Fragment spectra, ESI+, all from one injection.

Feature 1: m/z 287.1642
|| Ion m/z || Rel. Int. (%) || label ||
|| 81.070 || 12 || C6H9+ ||
|| 93.070 || 13 || C7H9+ ||
|| 95.085 || 13 || C7H11+ ||
|| 105.070 || 11 || C8H9+ ||
|| 107.085 || 13 || C8H11+ ||
|| 119.085 || 15 || C9H11+ ||
|| 131.085 || 13 || C10H11+ ||
|| 143.085 || 14 || C11H11+ ||
|| 145.101 || 15 || C11H13+ ||
|| 157.101 || 21 || C12H13+ ||
|| 159.117 || 11 || C12H15+ ||
|| 171.080 || 11 || C12H11O+ ||
|| 171.117 || 18 || C13H15+ ||
|| 185.096 || 17 || C13H13O+ ||
|| 185.132 || 15 || C14H17+ ||
|| 187.112 || 11 || C13H15O+ ||
|| 199.112 || 18 || C14H15O+ loss of C4H8O2 ||
|| 199.148 || 11 || C15H19+ loss of C3H4O3 ||
|| 213.091 || 12 || C14H13O2+ loss of C4H10O ||
|| 213.127 || 20 || C15H17O+ loss of C3H6O2 ||
|| 227.106 || 24 || C15H15O2+ loss of C3H8O ||
|| 227.143 || 23 || C16H19O+ loss of C2H4O2 ||
|| 241.122 || 18 || C16H17O2+ loss of C2H6O ||
|| 241.158 || 23 || C17H21O+ loss of CH2O2 ||
|| 244.144 || 36 ||  ||
|| 269.117 || 12 ||  ||
|| 269.153 || 22 || C18H21O2+ loss of H2O ||
|| 287.164 || 100 || precursor ||
-> The ion is C18H23O3+. This ion alone may not settle the call. (p = 0.97). Retention time: 8.2 min.

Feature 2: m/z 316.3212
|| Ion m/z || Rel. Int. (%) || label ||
|| 70.065 || 3 || C4H8N+ ||
|| 71.085 || 9 || C5H11+ ||
|| 85.101 || 6 || C6H13+ ||
|| 88.075 || 10 || C4H10NO+ ||
|| 95.085 || 2 || C7H11+ ||
|| 106.086 || 28 || C4H12NO2+ ||
|| 107.085 || 2 || C8H11+ ||
|| 109.101 || 2 || C8H13+ ||
|| 119.085 || 2 ||  ||
|| 133.101 || 2 ||  ||
|| 145.101 || 2 ||  ||
|| 147.080 || 2 ||  ||
|| 161.096 || 2 ||  ||
|| 173.096 || 2 ||  ||
|| 175.112 || 2 ||  ||
|| 187.112 || 2 ||  ||
|| 197.132 || 2 ||  ||
|| 211.112 || 2 ||  ||
|| 229.134 || 2 ||  ||
|| 243.101 || 2 ||  ||
|| 243.138 || 2 ||  ||
|| 249.149 || 3 ||  ||
|| 257.128 || 16 ||  ||
|| 257.153 || 4 ||  ||
|| 271.133 || 2 ||  ||
|| 271.170 || 2 ||  ||
|| 299.164 || 3 ||  ||
|| 316.321 || 100 || precursor ||
-> Tentative composition C19H42NO2+. (p = 0.69). Retention time: 8.2 min.
Structure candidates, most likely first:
- FA 19:0, CCCCCCCCCCCCCCCCCCC(=O)O as [M+NH4]+: 30%
- Methyl stearate, CCCCCCCCCCCCCCCCCC(=O)OC as [M+NH4]+: 11%
- 2-[2-hydroxyethyl(pentadecyl)amino]ethanol, CCCCCCCCCCCCCCCN(CCO)CCO as [M+H]+: 3%
- none of these: 56%

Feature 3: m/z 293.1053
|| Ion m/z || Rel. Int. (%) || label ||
|| 107.085 || 5 || C8H11+ ||
|| 119.085 || 5 || C9H11+ ||
|| 133.101 || 5 || C10H13+ ||
|| 145.101 || 6 || C11H13+ ||
|| 149.096 || 5 || C10H13O+ ||
|| 159.080 || 7 || C11H11O+ ||
|| 159.117 || 5 || C12H15+ ||
|| 173.096 || 9 || C12H13O+ ||
|| 187.075 || 5 || C12H11O2+ ||
|| 187.111 || 10 || C13H15O+ ||
|| 197.083 || 6 || C10H14ClN2+ loss of C5H4O2 ||
|| 201.091 || 6 || C13H13O2+ loss of C2H5ClN2 ||
|| 205.122 || 5 || C13H17O2+ loss of C2HClN2 ||
|| 212.107 || 47 || C14H14NO+ loss of CH4ClNO ||
|| 214.122 || 9 || C14H16NO+ loss of CH2ClNO ||
|| 215.106 || 8 || C14H15O2+ loss of CH3ClN2 ||
|| 219.101 || 6 ||  ||
|| 228.089 || 10 ||  ||
|| 229.097 || 8 || C13H13N2O2+ loss of C2H5Cl ||
|| 229.122 || 6 || C15H17O2+ loss of HClN2 ||
|| 229.133 || 8 || C14H17N2O+ loss of CHClO ||
|| 233.117 || 11 ||  ||
|| 240.102 || 7 ||  ||
|| 242.105 || 32 ||  ||
|| 247.133 || 12 ||  ||
|| 257.128 || 100 || C15H17N2O2+ loss of HCl ||
|| 275.127 || 11 ||  ||
|| 293.104 || 54 || precursor ||
-> Ion C15H18ClN2O2+, likely [M+H]+ of C15H17ClN2O2; structure open. (p = 0.74). Retention time: 5.6 min.

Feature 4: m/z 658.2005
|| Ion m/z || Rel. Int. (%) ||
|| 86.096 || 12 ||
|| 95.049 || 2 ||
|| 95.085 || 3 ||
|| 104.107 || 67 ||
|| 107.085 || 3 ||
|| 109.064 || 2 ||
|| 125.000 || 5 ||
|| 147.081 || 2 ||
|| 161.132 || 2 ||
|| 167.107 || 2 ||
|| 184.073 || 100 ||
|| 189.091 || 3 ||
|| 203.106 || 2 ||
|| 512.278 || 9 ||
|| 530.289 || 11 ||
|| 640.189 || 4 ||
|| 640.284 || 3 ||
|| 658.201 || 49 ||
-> By mass alone: 104.107 C5H14NO+, 86.096 C5H12N+. Commonly read as 104.107 (choline), though other structures fit. Retention time: 7.9 min.

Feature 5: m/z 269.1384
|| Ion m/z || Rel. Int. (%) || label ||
|| 67.054 || 41 || C5H7+ ||
|| 81.070 || 49 || C6H9+ ||
|| 93.070 || 55 || C7H9+ ||
|| 95.085 || 41 || C7H11+ ||
|| 107.085 || 69 || C8H11+ ||
|| 109.101 || 68 || C8H13+ ||
|| 119.085 || 40 || C9H11+ ||
|| 121.101 || 41 || C9H13+ ||
|| 135.080 || 38 || C9H11O+ ||
|| 137.096 || 48 || C9H13O+ ||
|| 149.096 || 47 || C10H13O+ ||
|| 167.106 || 39 || C10H15O2+ ||
|| 177.091 || 53 || C11H13O2+ loss of C3H8O3 ||
|| 181.101 || 41 ||  ||
|| 191.106 || 50 || C12H15O2+ loss of C2H6O3 ||
|| 195.101 || 100 || C11H15O3+ loss of C3H6O2 ||
|| 195.117 || 57 ||  ||
|| 209.096 || 47 ||  ||
|| 209.117 || 51 || C12H17O3+ loss of C2H4O2 ||
|| 209.132 || 68 ||  ||
|| 219.101 || 39 || C13H15O3+ loss of CH6O2 ||
|| 223.112 || 43 ||  ||
|| 223.148 || 50 ||  ||
|| 227.107 || 51 ||  ||
|| 237.112 || 62 || C13H17O4+ loss of CH4O ||
|| 241.122 || 47 ||  ||
|| 251.143 || 37 ||  ||
|| 269.138 || 39 || precursor ||
-> Tentative composition C14H21O5+. (p = 0.83). Retention time: 7.2 min.
Structure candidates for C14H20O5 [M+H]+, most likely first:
- COC(=O)C1CC2(C)C(=O)C(C)C1CC2OC(C)=O: 8%
- COC(=O)CC12CCC(=O)OC1(C)CCC(C)C2=O: 4%
- COC(=O)CC1CCOC(=O)C12CC(C)(C)CC2=O: 4%
- none of these: 84%

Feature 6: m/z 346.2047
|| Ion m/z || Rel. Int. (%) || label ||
|| 61.010 || 19 || C2H5S+ ||
|| 69.070 || 17 || C5H9+ ||
|| 93.070 || 13 || C7H9+ ||
|| 107.085 || 13 || C8H11+ ||
|| 110.060 || 38 || C6H8NO+ ||
|| 111.063 || 16 ||  ||
|| 128.070 || 26 || C6H10NO2+ ||
|| 129.074 || 11 ||  ||
|| 145.101 || 14 || C11H13+ ||
|| 158.063 || 29 || C7H12NOS+ ||
|| 159.067 || 20 || C10H9NO+• ||
|| 161.096 || 13 || C11H13O+ ||
|| 176.074 || 100 || C7H14NO2S+ ||
|| 177.077 || 66 ||  ||
|| 194.084 || 82 || C7H16NO3S+ ||
|| 195.088 || 57 ||  ||
|| 227.107 || 12 ||  ||
|| 241.122 || 14 ||  ||
|| 269.154 || 12 ||  ||
|| 273.185 || 14 ||  ||
|| 283.169 || 11 ||  ||
|| 287.128 || 14 ||  ||
|| 287.164 || 16 ||  ||
|| 299.204 || 71 ||  ||
|| 301.180 || 18 ||  ||
|| 315.159 || 13 ||  ||
|| 329.174 || 28 ||  ||
|| 329.197 || 32 ||  ||
-> Tentative composition C17H32NO4S+. A better scan would help confirm this. (p = 0.85). Retention time: 7.9 min.

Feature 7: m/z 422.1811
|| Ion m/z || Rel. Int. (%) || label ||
|| 123.080 || 33 || C8H11O+ ||
|| 163.075 || 31 || C10H11O2+ ||
|| 177.091 || 31 || C11H13O2+ ||
|| 189.091 || 31 || C12H13O2+ ||
|| 227.107 || 31 || C15H15O2+ ||
|| 229.122 || 32 || C15H17O2+ ||
|| 239.106 || 31 || C16H15O2+ ||
|| 257.117 || 33 || C16H17O3+ ||
|| 283.133 || 31 || C18H19O3+ ||
|| 285.112 || 42 || C17H17O4+ ||
|| 285.148 || 33 || C18H21O3+ ||
|| 299.128 || 45 || C18H19O4+ ||
|| 303.122 || 32 || C17H19O5+ ||
|| 317.138 || 32 || C18H21O5+ ||
|| 327.123 || 58 || C19H19O5+ loss of C2H9NO3 ||
|| 341.138 || 41 || C20H21O5+ loss of CH7NO3 ||
|| 345.133 || 59 || C19H21O6+ loss of C2H7NO2 ||
|| 359.149 || 49 || C20H23O6+ loss of CH5NO2 ||
|| 363.144 || 42 || C19H23O7+ loss of C2H5NO ||
|| 377.159 || 69 || C20H25O7+ loss of CH3NO ||
|| 387.144 || 55 || C21H23O7+ loss of H2O + NH3 ||
|| 387.180 || 53 ||  ||
|| 388.145 || 35 ||  ||
|| 391.139 || 35 ||  ||
|| 405.155 || 100 ||  ||
|| 405.192 || 64 ||  ||
|| 406.156 || 35 ||  ||
|| 408.196 || 49 ||  ||
-> Ion C21H28NO8+, likely [M+NH4]+ of C21H24O8; structure open. (p = 0.99). Retention time: 5.6 min.

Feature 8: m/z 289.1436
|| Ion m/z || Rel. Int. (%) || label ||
|| 93.070 || 16 || C7H9+ ||
|| 119.085 || 16 || C9H11+ ||
|| 131.085 || 17 || C10H11+ ||
|| 133.101 || 21 || C10H13+ ||
|| 145.101 || 20 || C11H13+ ||
|| 157.101 || 21 || C12H13+ ||
|| 159.080 || 16 || C11H11O+ ||
|| 159.117 || 16 || C12H15+ ||
|| 169.101 || 16 || C13H13+ ||
|| 171.117 || 18 || C13H15+ ||
|| 173.096 || 27 || C12H13O+ ||
|| 176.115 || 30 ||  ||
|| 183.117 || 22 || C14H15+ ||
|| 187.111 || 24 || C13H15O+ ||
|| 194.126 || 62 ||  ||
|| 201.091 || 18 || C13H13O2+ loss of C4H8O2 ||
|| 201.127 || 25 || C14H17O+ loss of C3H4O3 ||
|| 211.112 || 18 || C15H15O+ loss of C2H6O3 ||
|| 215.107 || 22 || C14H15O2+ loss of C3H6O2 ||
|| 222.120 || 18 ||  ||
|| 229.086 || 23 || C14H13O3+ loss of C3H8O ||
|| 229.122 || 38 || C15H17O2+ loss of C2H4O2 ||
|| 240.131 || 26 ||  ||
|| 243.101 || 19 || C15H15O3+ loss of C2H6O ||
|| 243.138 || 31 || C16H19O2+ loss of CH2O2 ||
|| 271.133 || 28 || C17H19O3+ loss of H2O ||
|| 271.169 || 18 ||  ||
|| 289.143 || 100 || precursor ||
-> The ion is C17H21O4+. (p = 1.00). Retention time: 6.7 min.

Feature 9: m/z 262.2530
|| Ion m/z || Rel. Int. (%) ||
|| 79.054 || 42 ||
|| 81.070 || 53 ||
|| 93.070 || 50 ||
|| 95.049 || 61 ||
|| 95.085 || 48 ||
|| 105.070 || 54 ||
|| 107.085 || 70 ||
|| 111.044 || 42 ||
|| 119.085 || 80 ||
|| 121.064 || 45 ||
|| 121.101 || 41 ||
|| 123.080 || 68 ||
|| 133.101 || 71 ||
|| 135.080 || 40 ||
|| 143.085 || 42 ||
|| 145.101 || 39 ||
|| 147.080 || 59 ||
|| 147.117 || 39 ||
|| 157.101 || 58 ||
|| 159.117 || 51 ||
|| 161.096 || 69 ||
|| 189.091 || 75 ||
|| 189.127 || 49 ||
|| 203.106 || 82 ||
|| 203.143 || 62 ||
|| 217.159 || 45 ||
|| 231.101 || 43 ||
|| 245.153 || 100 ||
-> Tentative composition C18H32N+. Some main peaks are unassigned, so the spectrum may be mixed. Retention time: 8.3 min.

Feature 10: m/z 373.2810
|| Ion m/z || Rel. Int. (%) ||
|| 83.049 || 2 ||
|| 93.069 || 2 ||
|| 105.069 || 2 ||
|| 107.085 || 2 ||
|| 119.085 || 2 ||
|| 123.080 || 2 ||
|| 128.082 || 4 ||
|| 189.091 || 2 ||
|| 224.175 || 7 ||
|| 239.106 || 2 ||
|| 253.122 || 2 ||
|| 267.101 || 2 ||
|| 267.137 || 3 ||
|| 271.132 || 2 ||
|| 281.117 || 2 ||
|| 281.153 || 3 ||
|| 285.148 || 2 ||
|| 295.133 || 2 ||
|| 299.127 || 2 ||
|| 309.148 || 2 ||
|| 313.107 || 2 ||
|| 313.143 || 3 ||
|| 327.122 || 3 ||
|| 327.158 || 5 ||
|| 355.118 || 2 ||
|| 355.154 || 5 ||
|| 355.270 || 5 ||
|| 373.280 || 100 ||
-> Losses from the precursor: H2O to 355.270. By mass alone: 128.082 C5H10N3O+, 123.080 C8H11O+, 119.085 C9H11+, 107.085 C8H11+, 105.069 C8H9+, 93.069 C7H9+, 83.049 C5H7O+. Retention time: 5.4 min.

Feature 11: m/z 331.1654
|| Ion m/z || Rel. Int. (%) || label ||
|| 134.060 || 3 ||  ||
|| 166.086 || 6 || C9H12NO2+ ||
|| 174.091 || 3 ||  ||
|| 188.107 || 2 ||  ||
|| 201.139 || 3 ||  ||
|| 211.112 || 2 ||  ||
|| 225.127 || 2 ||  ||
|| 229.134 || 100 || C14H17N2O+ ||
|| 239.143 || 2 ||  ||
|| 243.150 || 4 || C15H19N2O+ loss of C3H4O3 ||
|| 253.122 || 2 ||  ||
|| 255.150 || 6 || C16H19N2O+ loss of C2H4O3 ||
|| 257.129 || 32 || C15H17N2O2+ loss of C3H6O2 ||
|| 271.144 || 30 || C16H19N2O2+ loss of C2H4O2 ||
|| 275.176 || 3 ||  ||
|| 285.149 || 4 ||  ||
|| 299.139 || 21 || C17H19N2O3+ loss of CH4O ||
|| 303.171 || 57 || C17H23N2O3+ loss of CO ||
|| 313.156 || 3 ||  ||
|| 313.180 || 3 ||  ||
|| 316.058 || 2 ||  ||
|| 331.167 || 8 || precursor ||
-> Ion C18H23N2O4+, likely [M+H]+ of C18H22N2O4; structure open. (p = 0.86). Retention time: 7.0 min.
Structure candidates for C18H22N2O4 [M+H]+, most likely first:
- CCC1=C(C)C(=O)NC1=Cc1[nH]c(C=O)c(CCC(=O)OC)c1C: 30%
- CCC1=C(C)C(=Cc2[nH]c(C=O)c(CCC(=O)OC)c2C)NC1=O: 5%
- none of these: 65%

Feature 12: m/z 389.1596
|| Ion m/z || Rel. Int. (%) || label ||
|| 109.065 || 10 || C7H9O+ ||
|| 135.080 || 10 || C9H11O+ ||
|| 173.096 || 11 || C12H13O+ ||
|| 187.111 || 11 || C13H15O+ ||
|| 215.106 || 10 || C14H15O2+ ||
|| 227.106 || 10 || C15H15O2+ ||
|| 237.127 || 11 || C17H17O+ ||
|| 241.122 || 12 || C16H17O2+ ||
|| 255.138 || 14 || C17H19O2+ ||
|| 269.117 || 14 || C17H17O3+ ||
|| 269.154 || 11 || C18H21O2+ ||
|| 283.133 || 16 || C18H19O3+ ||
|| 297.112 || 11 || C18H17O4+ loss of C3H8O3 ||
|| 297.148 || 14 || C19H21O3+ loss of C2H4O4 ||
|| 301.143 || 11 || C18H21O4+ loss of C3H4O3 ||
|| 311.128 || 16 || C19H19O4+ loss of C2H6O3 ||
|| 315.159 || 15 || C19H23O4+ loss of C2H2O3 ||
|| 325.143 || 18 || C20H21O4+ loss of CH2O2 + H2O ||
|| 325.179 || 11 ||  ||
|| 329.139 || 21 || C19H21O5+ loss of C2H4O2 ||
|| 343.117 || 12 || C19H19O6+ loss of C2H6O ||
|| 343.154 || 31 || C20H23O5+ loss of CH2O2 ||
|| 343.190 || 12 ||  ||
|| 353.139 || 11 || C21H21O5+ loss of 2 H2O ||
|| 353.175 || 11 ||  ||
|| 371.149 || 34 ||  ||
|| 371.186 || 19 ||  ||
|| 389.160 || 100 || precursor ||
-> The ion is C21H25O7+. (p = 0.99). Retention time: 5.6 min.

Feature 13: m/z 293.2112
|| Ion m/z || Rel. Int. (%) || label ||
|| 93.070 || 41 || C7H9+ ||
|| 95.049 || 70 || C6H7O+ ||
|| 105.070 || 48 || C8H9+ ||
|| 107.085 || 51 || C8H11+ ||
|| 109.065 || 47 || C7H9O+ ||
|| 119.085 || 52 || C9H11+ ||
|| 131.085 || 47 || C10H11+ ||
|| 133.101 || 44 || C10H13+ ||
|| 145.101 || 64 || C11H13+ ||
|| 149.096 || 53 || C10H13O+ ||
|| 159.080 || 68 || C11H11O+ ||
|| 159.117 || 63 || C12H15+ ||
|| 163.075 || 41 || C10H11O2+ ||
|| 163.111 || 40 || C11H15O+ ||
|| 173.096 || 90 ||  ||
|| 177.091 || 42 || C11H13O2+ ||
|| 187.111 || 82 ||  ||
|| 191.070 || 46 ||  ||
|| 201.091 || 40 ||  ||
|| 201.127 || 47 ||  ||
|| 205.122 || 54 || C13H17O2+ loss of C5H12O ||
|| 215.106 || 75 ||  ||
|| 219.101 || 58 ||  ||
|| 229.122 || 71 ||  ||
|| 233.117 || 86 ||  ||
|| 247.133 || 100 ||  ||
|| 275.128 || 92 ||  ||
|| 293.211 || 51 || precursor ||
-> Tentative composition C18H29O3+. This spectrum alone may not be enough to confirm it. (p = 0.55). Retention time: 5.8 min.

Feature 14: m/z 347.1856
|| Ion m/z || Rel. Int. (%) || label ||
|| 93.070 || 25 || C7H9+ ||
|| 121.065 || 25 || C8H9O+ ||
|| 133.101 || 23 || C10H13+ ||
|| 156.102 || 64 ||  ||
|| 157.101 || 19 || C12H13+ ||
|| 161.096 || 19 || C11H13O+ ||
|| 171.117 || 21 || C13H15+ ||
|| 199.112 || 27 || C14H15O+ ||
|| 201.127 || 25 || C14H17O+ ||
|| 213.127 || 25 || C15H17O+ ||
|| 227.106 || 29 || C15H15O2+ ||
|| 229.122 || 21 || C15H17O2+ ||
|| 241.122 || 33 || C16H17O2+ ||
|| 241.158 || 19 || C17H21O+ ||
|| 255.138 || 24 || C17H19O2+ loss of C3H8O3 ||
|| 269.117 || 21 || C17H17O3+ loss of C3H10O2 ||
|| 269.153 || 24 || C18H21O2+ loss of C2H6O3 ||
|| 283.133 || 23 || C18H19O3+ loss of C2H8O2 ||
|| 283.169 || 28 || C19H23O2+ loss of CH2O2 + H2O ||
|| 287.127 || 34 || C17H19O4+ loss of C3H8O ||
|| 287.164 || 27 || C18H23O3+ loss of C2H4O2 ||
|| 301.143 || 41 || C18H21O4+ loss of C2H6O ||
|| 301.180 || 27 || C19H25O3+ loss of CH2O2 ||
|| 311.164 || 22 || C20H23O3+ loss of 2 H2O ||
|| 329.138 || 40 ||  ||
|| 329.174 || 56 || C20H25O4+ loss of H2O ||
|| 329.209 || 31 ||  ||
|| 347.185 || 100 || precursor ||
-> The ion is C20H27O5+. (p = 0.99). Retention time: 6.5 min.

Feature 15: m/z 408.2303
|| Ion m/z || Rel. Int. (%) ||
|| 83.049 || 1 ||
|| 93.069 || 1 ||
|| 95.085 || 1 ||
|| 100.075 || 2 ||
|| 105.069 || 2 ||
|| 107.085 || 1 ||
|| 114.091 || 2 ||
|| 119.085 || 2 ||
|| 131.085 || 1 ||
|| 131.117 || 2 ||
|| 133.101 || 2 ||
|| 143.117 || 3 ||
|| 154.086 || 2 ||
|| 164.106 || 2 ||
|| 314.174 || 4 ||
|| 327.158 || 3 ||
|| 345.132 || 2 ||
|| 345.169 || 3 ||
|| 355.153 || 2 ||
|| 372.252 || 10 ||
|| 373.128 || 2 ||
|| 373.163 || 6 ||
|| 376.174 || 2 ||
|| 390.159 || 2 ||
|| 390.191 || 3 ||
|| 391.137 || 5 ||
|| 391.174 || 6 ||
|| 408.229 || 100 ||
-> Losses from the precursor: HCl to 372.252. By mass alone: 164.106 C10H14NO+, 154.086 C8H12NO2+, 143.117 C7H15N2O+, 133.101 C10H13+, 131.117 C6H15N2O+, 131.085 C10H11+, 119.085 C9H11+, 114.091 C6H12NO+, 107.085 C8H11+, 105.069 C8H9+, 100.075 C5H10NO+, 95.085 C7H11+, 93.069 C7H9+, 83.049 C5H7O+. Retention time: 6.2 min.

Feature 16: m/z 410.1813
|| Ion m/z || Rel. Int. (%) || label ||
|| 227.106 || 10 || C15H15O2+ ||
|| 241.122 || 10 || C16H17O2+ ||
|| 259.133 || 10 || C16H19O3+ ||
|| 269.117 || 15 || C17H17O3+ ||
|| 283.133 || 15 || C18H19O3+ ||
|| 285.148 || 14 || C18H21O3+ ||
|| 287.128 || 13 || C17H19O4+ ||
|| 301.143 || 21 || C18H21O4+ ||
|| 311.128 || 18 || C19H19O4+ loss of CH9NO4 ||
|| 315.123 || 16 || C18H19O5+ loss of C2H9NO3 ||
|| 329.138 || 35 || C19H21O5+ loss of CH7NO3 ||
|| 329.174 || 15 ||  ||
|| 333.133 || 16 || C18H21O6+ loss of C2H7NO2 ||
|| 347.112 || 11 || C18H19O7+ loss of C2H9NO ||
|| 347.149 || 52 || C19H23O6+ loss of CH5NO2 ||
|| 357.133 || 44 || C20H21O6+ loss of 2 H2O + NH3 ||
|| 357.170 || 18 ||  ||
|| 375.108 || 14 ||  ||
|| 375.144 || 99 || C20H23O7+ loss of H2O + NH3 ||
|| 375.180 || 22 ||  ||
|| 378.119 || 12 ||  ||
|| 378.155 || 19 ||  ||
|| 392.137 || 16 ||  ||
|| 392.171 || 32 ||  ||
|| 393.119 || 16 ||  ||
|| 393.154 || 96 || C20H25O8+ loss of NH3 ||
|| 393.190 || 18 ||  ||
|| 410.181 || 100 || precursor ||
-> Ion C20H28NO8+, likely [M+NH4]+ of C20H24O8; structure open. (p = 0.88). Retention time: 5.3 min.

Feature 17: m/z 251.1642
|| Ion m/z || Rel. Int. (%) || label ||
|| 81.070 || 38 || C6H9+ ||
|| 93.070 || 31 || C7H9+ ||
|| 95.085 || 33 || C7H11+ ||
|| 107.085 || 41 || C8H11+ ||
|| 109.065 || 25 || C7H9O+ ||
|| 109.101 || 24 || C8H13+ ||
|| 119.085 || 27 || C9H11+ ||
|| 123.080 || 35 || C8H11O+ ||
|| 125.059 || 37 || C7H9O2+ ||
|| 131.085 || 29 || C10H11+ ||
|| 133.101 || 25 || C10H13+ ||
|| 135.080 || 24 || C9H11O+ ||
|| 145.101 || 36 || C11H13+ ||
|| 149.059 || 24 || C9H9O2+ ||
|| 149.096 || 34 || C10H13O+ ||
|| 163.075 || 24 || C10H11O2+ loss of C5H12O ||
|| 163.112 || 26 || C11H15O+ loss of C4H8O2 ||
|| 173.096 || 33 || C12H13O+ loss of C3H10O2 ||
|| 175.075 || 39 ||  ||
|| 177.091 || 36 || C11H13O2+ loss of C4H10O ||
|| 191.070 || 35 ||  ||
|| 191.106 || 100 || C12H15O2+ loss of C3H8O ||
|| 205.122 || 31 || C13H17O2+ loss of C2H6O ||
|| 207.080 || 49 ||  ||
|| 219.101 || 86 ||  ||
|| 233.117 || 27 ||  ||
|| 233.153 || 31 || C15H21O2+ loss of H2O ||
|| 251.164 || 59 || precursor ||
-> Ion C15H23O3+, likely [M+H]+ of C15H22O3; structure open. (p = 0.83). Retention time: 7.1 min.

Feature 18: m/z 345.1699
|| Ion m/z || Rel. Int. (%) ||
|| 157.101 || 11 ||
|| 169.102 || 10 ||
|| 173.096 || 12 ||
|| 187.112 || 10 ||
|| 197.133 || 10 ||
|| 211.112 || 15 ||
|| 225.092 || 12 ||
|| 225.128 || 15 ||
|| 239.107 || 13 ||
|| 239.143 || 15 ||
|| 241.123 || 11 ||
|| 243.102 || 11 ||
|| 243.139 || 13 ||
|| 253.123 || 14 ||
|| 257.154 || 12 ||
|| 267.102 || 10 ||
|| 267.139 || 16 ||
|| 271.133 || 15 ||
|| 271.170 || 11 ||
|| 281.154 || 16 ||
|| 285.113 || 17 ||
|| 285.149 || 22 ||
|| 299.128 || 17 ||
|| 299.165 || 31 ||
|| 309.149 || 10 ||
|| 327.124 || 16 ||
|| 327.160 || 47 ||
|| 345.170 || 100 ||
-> The ion is C20H25O5+. Retention time: 6.3 min.

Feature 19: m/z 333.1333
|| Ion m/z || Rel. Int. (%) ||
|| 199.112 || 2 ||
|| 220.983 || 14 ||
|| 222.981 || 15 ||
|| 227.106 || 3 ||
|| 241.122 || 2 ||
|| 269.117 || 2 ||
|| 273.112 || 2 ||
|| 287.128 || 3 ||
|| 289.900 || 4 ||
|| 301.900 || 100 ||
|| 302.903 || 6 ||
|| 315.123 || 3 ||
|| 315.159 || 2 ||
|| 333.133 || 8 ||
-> Tentative composition C18H21O6+. Some main peaks are unassigned, so the spectrum may be mixed. Retention time: 5.3 min.

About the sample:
Acquired on: Orbitrap Fusion Lumos
Material: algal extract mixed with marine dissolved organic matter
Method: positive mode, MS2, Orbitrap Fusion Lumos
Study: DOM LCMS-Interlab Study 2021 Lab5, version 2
